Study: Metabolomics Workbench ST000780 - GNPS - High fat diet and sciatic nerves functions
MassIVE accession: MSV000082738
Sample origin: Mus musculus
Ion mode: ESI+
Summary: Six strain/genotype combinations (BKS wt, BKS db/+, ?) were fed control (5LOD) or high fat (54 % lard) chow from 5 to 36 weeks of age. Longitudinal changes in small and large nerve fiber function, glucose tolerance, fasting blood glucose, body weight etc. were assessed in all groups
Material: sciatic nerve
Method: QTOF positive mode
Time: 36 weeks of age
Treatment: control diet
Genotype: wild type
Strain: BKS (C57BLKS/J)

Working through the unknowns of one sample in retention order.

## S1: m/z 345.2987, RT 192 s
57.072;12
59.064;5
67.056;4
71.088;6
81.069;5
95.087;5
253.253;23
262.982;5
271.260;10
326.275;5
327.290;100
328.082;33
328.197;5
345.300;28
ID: Ion C20H41O4+, likely [M+H]+ of C20H40O4; structure open. A better scan would help confirm this.
Peak formulas, by exact mass: 345.300 precursor; 327.290 C20H39O3+ (H2O lost); 253.253 C17H33O+ (C3H8O3 lost); 81.069 C6H9+

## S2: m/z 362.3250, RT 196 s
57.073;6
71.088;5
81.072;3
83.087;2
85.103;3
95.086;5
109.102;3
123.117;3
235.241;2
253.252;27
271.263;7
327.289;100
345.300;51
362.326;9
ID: Probably MG 17:0, C20H40O4, as [M+NH4]+.
Peak formulas, by exact mass: 362.326 precursor; 345.300 C20H41O4+ (NH3 lost); 327.289 C20H39O3+ (H2O + NH3 lost); 271.263 C17H35O2+ (C3H9NO2 lost); 253.252 C17H33O+; 95.086 C7H11+

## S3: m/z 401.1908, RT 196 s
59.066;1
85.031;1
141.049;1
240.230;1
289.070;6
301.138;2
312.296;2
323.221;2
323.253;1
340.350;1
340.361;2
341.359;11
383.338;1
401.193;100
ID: Composition C21H30NaO6+; not identified further. A better scan would help confirm this.
